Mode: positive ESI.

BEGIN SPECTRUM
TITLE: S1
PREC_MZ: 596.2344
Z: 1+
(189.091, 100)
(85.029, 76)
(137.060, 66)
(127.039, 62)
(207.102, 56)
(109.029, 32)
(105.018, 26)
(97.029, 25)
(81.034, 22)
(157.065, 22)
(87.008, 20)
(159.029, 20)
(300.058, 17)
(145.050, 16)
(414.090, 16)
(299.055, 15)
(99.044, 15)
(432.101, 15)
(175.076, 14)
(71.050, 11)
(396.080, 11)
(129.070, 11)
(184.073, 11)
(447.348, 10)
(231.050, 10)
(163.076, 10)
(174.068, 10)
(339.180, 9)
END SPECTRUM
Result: Ion C28H38NO13+, likely [M+NH4]+ of C28H34O13; structure open. Elutes at 9.4 min.
Peaks: m/z 339.180 C18H27O6+ | m/z 299.055 C16H11O6+ | m/z 231.050 C9H11O7+ | m/z 207.102 C12H15O3+ | m/z 189.091 C12H13O2+ | m/z 184.073 C9H12O4+• | m/z 175.076 C11H11O2+ | m/z 174.068 C11H10O2+• | m/z 163.076 C10H11O2+ | m/z 159.029 C6H7O5+ | m/z 157.065 C11H9O+ | m/z 145.050 C6H9O4+ | m/z 137.060 C8H9O2+ | m/z 129.070 C10H9+ | m/z 127.039 C6H7O3+ | m/z 109.029 C6H5O2+ | m/z 105.018 C3H5O4+ | m/z 99.044 C5H7O2+ | m/z 97.029 C5H5O2+ | m/z 87.008 C3H3O3+ | m/z 85.029 C4H5O2+ | m/z 81.034 C5H5O+ | m/z 71.050 C4H7O+

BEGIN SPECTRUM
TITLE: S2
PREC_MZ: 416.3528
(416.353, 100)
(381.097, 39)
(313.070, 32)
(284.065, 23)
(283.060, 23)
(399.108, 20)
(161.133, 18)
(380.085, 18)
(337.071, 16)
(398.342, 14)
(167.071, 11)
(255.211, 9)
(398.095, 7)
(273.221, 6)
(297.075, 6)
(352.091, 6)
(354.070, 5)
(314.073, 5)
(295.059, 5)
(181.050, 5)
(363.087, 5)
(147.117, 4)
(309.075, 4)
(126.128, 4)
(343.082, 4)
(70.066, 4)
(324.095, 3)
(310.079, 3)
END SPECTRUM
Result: Composition C27H46NO2+; not identified further. Some main peaks are unassigned, so the spectrum may be mixed. Elutes at 9.4 min.

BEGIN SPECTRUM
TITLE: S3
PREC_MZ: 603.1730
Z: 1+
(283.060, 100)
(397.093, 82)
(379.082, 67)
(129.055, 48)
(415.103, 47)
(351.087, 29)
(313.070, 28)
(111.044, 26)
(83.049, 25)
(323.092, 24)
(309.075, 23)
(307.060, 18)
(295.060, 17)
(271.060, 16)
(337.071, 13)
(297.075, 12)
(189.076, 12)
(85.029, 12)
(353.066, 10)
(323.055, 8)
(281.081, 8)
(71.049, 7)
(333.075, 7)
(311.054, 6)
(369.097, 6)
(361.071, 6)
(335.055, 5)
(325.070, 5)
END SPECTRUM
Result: Best ion formula, uncertain: C29H31O14+. Another ion of the same compound would help confirm this. Elutes at 9.3 min.
Peaks: m/z 415.103 C21H19O9+ | m/z 397.093 C21H17O8+ | m/z 379.082 C21H15O7+ | m/z 369.097 C20H17O7+ | m/z 361.071 C21H13O6+ | m/z 353.066 C19H13O7+ | m/z 351.087 C20H15O6+ | m/z 337.071 C19H13O6+ | m/z 335.055 C19H11O6+ | m/z 333.075 C20H13O5+ | m/z 325.070 C18H13O6+ | m/z 323.092 C19H15O5+ | m/z 323.055 C18H11O6+ | m/z 313.070 C17H13O6+ | m/z 311.054 C17H11O6+ | m/z 309.075 C18H13O5+ | m/z 307.060 C18H11O5+ | m/z 297.075 C17H13O5+ | m/z 295.060 C17H11O5+ | m/z 283.060 C16H11O5+ | m/z 281.081 C17H13O4+ | m/z 271.060 C15H11O5+ | m/z 189.076 C8H13O5+ | m/z 129.055 C6H9O3+ | m/z 111.044 C6H7O2+ | m/z 85.029 C4H5O2+ | m/z 83.049 C5H7O+ | m/z 71.049 C4H7O+

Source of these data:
Organism listed for the study: Solanum lycopersicum
MS platform: Q Exactive
Study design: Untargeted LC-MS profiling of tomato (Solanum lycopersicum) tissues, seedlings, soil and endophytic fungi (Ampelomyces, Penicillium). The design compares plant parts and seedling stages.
This injection: method: Scherzo column, positive ESI, Q Exactive; material: soil; extract: methanol-water (1:1)
Data set: Tomato Endophyte Positive Mode
